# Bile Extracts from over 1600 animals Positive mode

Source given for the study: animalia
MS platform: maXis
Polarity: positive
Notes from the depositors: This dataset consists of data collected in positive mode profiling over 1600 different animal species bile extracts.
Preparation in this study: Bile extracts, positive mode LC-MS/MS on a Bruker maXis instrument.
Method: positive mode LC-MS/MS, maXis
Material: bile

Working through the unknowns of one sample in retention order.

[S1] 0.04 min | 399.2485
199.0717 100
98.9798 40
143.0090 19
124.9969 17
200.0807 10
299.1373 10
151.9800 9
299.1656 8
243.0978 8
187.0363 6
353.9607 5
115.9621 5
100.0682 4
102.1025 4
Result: Likely Tri(butoxyethyl)phosphate, CCCCOCCOP(=O)(OCCOCCCC)OCCOCCCC (C18H39O7P, [M+H]+). Likely class: Organic phosphoric acids and derivatives. A better scan would help confirm this. Estimated probability 0.74.
Chance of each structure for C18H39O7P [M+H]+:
- Tri(butoxyethyl)phosphate, CCCCOCCOP(=O)(OCCOCCCC)OCCOCCCC (74%)
- something else (26%)

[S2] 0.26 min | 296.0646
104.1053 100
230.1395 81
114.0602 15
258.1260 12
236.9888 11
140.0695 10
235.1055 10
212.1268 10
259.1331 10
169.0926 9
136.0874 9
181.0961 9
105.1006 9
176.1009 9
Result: Likely Glycero-3-phosphocholine, C[N+](C)(C)CCOP(=O)([O-])OCC(O)CO (C8H20NO6P, [M+K]+). A better scan would help confirm this. Estimated probability 0.80.
Chance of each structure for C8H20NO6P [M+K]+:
- Glycero-3-phosphocholine, C[N+](C)(C)CCOP(=O)([O-])OCC(O)CO (80%)
- something else (20%)

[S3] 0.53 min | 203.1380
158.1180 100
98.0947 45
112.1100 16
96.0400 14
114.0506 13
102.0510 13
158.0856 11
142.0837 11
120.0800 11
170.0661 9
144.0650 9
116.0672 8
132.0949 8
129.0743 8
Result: Ion formula C9H19N2O3+; adduct and structure open. A better scan would help confirm this.

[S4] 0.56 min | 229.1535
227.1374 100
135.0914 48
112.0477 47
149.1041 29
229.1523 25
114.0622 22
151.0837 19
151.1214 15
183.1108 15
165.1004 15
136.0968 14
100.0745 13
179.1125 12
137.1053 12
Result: Losses from the precursor: C2H6O to 183.1108. Best ion formula, uncertain: C11H21N2O3+. A better scan would help confirm this.

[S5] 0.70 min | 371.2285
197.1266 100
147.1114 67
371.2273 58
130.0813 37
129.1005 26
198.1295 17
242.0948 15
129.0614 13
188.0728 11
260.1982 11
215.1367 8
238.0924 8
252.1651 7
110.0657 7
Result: Likely formula C17H30N4O5 ([M+H]+, ion C17H31N4O5+). A better scan would help confirm this. Estimated probability 0.78.
Chance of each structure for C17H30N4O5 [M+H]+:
- Pyroglutamylisoleucyllysine, CCC(C)C(NC(=O)C1CCC(=O)N1)C(=O)NC(CCCCN)C(=O)O (10%)
- PyroGlu-Leu-Lys, CC(C)CC(NC(=O)C1CCC(=O)N1)C(=O)NC(CCCCN)C(=O)O (9%)
- something else (81%)

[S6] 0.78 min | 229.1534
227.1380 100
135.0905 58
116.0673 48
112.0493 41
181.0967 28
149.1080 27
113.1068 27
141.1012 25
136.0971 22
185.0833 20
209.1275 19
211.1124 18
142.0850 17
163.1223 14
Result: Best ion formula, uncertain: C11H21N2O3+. A better scan would help confirm this.

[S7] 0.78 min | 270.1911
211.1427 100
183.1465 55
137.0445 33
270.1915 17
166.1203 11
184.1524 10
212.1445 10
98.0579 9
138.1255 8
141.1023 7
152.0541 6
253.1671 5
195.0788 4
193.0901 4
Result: Likely formula C12H23N5O2 ([M+H]+, ion C12H24N5O2+). Likely class: Carboxylic acids and derivatives. A better scan would help confirm this. Estimated probability 0.92.
Chance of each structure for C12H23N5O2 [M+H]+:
- cyclo(L-Leu-Arg), CC(C)CC1NC(=O)C(CCCNC(=N)N)NC1=O (33%)
- CCC(C)C1NC(=O)C(CCCNC(=N)N)NC1=O (in silico) (7%)
- something else (60%)

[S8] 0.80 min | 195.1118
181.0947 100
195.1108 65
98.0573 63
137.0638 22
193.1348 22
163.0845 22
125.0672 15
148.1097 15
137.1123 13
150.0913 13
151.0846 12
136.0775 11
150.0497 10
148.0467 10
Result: Losses from the precursor: CH4O to 163.0845. Fragment formulas: 181.0947 C9H13N2O2+, 163.0845 C9H11N2O+, 151.0846 C8H11N2O+. Best ion formula, uncertain: C10H15N2O2+.

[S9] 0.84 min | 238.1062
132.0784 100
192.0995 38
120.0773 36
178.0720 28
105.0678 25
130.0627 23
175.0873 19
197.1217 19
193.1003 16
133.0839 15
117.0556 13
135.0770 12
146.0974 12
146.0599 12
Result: Losses from the precursor: CH2O2 to 192.0995. Ion formula C12H16NO4+; adduct and structure open. A better scan would help confirm this.

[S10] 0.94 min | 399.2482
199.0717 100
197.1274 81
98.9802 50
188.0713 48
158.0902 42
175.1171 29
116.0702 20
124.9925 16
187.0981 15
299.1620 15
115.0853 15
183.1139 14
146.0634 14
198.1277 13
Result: Ion formula C18H40O7P+; adduct and structure open. A better scan would help confirm this.

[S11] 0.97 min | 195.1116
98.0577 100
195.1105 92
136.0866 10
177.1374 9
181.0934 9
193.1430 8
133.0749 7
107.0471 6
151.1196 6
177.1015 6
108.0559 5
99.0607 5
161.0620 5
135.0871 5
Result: Ion formula C10H15N2O2+; adduct and structure open. Some main peaks are unassigned, so the spectrum may be mixed.

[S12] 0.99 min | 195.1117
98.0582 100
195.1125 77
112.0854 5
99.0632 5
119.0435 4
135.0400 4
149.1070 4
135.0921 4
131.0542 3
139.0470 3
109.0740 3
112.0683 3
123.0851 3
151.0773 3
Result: Best ion formula, uncertain: C10H15N2O2+. Estimated probability 0.80.

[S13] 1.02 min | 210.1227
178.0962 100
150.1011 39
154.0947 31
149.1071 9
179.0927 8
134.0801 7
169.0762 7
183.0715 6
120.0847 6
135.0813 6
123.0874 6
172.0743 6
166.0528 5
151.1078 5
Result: Losses from the precursor: CH4O to 178.0962, C2H4O2 to 150.1011. Fragment formulas: 178.0962 C9H12N3O+, 150.1011 C8H12N3+. Likely formula C10H15N3O2 ([M+H]+, ion C10H16N3O2+). Estimated probability 0.88.

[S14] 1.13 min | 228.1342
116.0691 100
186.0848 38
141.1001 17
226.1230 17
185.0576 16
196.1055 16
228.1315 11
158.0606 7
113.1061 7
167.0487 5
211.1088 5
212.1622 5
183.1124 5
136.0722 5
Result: Small ions: 116.0691 C5H10NO2+, 113.1061 C6H13N2+. Formula candidates: C10H18N3O3+ (49% of fragment height).

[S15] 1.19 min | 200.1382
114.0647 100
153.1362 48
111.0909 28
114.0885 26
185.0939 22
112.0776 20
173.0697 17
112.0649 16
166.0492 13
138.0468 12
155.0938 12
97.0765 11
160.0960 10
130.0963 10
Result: Fragments: 114.0647 C4H8N3O+, 111.0909 C6H11N2+. Best ion formula, uncertain: C9H18N3O2+.

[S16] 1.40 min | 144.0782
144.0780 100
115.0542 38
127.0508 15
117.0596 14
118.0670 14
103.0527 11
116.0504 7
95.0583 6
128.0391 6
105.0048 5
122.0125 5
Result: Losses from the precursor: NH3 to 127.0508. Small ions: 103.0527 C8H7+.

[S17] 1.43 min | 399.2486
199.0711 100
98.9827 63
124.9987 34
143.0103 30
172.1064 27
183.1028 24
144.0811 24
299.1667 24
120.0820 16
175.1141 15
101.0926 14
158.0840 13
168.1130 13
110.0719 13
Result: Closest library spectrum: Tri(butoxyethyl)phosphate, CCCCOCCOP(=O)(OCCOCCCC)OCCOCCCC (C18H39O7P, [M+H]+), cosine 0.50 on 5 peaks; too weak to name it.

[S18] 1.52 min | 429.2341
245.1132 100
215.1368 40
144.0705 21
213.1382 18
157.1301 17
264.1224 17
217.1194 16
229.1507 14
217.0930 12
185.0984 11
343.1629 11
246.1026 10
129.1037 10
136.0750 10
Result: Best ion formula, uncertain: C19H33N4O7+. A better scan would help confirm this.

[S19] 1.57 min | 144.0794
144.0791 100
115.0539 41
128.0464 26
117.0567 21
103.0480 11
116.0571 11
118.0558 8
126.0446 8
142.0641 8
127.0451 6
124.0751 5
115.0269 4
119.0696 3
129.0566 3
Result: Ion formula C10H10N+; adduct and structure open. A better scan would help confirm this.

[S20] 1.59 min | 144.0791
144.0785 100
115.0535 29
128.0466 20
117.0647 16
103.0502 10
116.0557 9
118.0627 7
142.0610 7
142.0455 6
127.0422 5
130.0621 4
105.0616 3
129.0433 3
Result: Ion formula C10H10N+; adduct and structure open. A better scan would help confirm this.

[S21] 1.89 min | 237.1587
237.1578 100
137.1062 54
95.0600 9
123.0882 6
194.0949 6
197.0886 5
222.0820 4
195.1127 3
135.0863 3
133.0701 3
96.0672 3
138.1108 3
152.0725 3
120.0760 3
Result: Peaks explained: 137.1062 C8H13N2+, 95.0600 C5H7N2+. Likely formula C13H20N2O2 ([M+H]+, ion C13H21N2O2+). Estimated probability 0.78.

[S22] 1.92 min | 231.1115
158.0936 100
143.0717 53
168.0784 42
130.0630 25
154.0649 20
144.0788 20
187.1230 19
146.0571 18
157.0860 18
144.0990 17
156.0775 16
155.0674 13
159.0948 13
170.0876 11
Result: Ion formula C13H15N2O2+; adduct and structure open. A better scan would help confirm this. Some main peaks are unassigned, so the spectrum may be mixed.

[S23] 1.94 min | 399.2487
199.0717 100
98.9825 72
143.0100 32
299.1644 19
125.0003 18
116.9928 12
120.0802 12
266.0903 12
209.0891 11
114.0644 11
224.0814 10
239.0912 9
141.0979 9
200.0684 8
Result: Small ions: 120.0802 C8H10N+, 114.0644 C4H8N3O+. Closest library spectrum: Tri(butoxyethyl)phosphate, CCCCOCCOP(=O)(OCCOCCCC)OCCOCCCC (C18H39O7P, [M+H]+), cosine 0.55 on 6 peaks; too weak to name it.

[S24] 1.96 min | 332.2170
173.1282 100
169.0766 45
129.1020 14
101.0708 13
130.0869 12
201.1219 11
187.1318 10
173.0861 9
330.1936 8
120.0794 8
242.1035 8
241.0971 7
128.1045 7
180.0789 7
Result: Assigned ions: 201.1219 C9H17N2O3+, 129.1020 C6H13N2O+, 101.0708 C4H9N2O+. Best ion formula, uncertain: C15H30N3O5+.

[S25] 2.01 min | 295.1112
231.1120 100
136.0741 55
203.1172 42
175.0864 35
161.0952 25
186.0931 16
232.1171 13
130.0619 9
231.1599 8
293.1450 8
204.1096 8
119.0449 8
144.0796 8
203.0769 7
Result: Small ions: 144.0796 C10H10N+.

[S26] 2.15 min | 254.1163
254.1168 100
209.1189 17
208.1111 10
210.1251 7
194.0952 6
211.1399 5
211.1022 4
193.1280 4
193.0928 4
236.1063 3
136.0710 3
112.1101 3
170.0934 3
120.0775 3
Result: Losses from the precursor: CH2O2 to 208.1111, C2H4O2 to 194.0952. Likely formula C16H15NO2 ([M+H]+, ion C16H16NO2+).

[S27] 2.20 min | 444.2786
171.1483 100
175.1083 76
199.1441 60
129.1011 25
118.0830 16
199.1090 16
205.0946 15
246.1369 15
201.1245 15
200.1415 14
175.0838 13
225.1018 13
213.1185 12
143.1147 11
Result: Small ions: 171.1483 C9H19N2O+.

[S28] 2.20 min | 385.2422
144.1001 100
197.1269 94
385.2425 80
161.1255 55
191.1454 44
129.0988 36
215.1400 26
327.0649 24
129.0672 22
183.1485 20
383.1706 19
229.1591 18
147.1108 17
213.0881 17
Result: Best ion formula, uncertain: C18H33N4O5+. The call may need more than this one scan. Estimated probability 0.63.

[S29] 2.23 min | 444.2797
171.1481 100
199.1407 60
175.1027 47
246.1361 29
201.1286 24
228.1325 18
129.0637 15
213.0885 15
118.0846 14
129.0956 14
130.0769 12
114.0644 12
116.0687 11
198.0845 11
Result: Small ions: 171.1481 C9H19N2O+, 118.0846 C5H12NO2+, 116.0687 C5H10NO2+, 114.0644 C4H8N3O+.
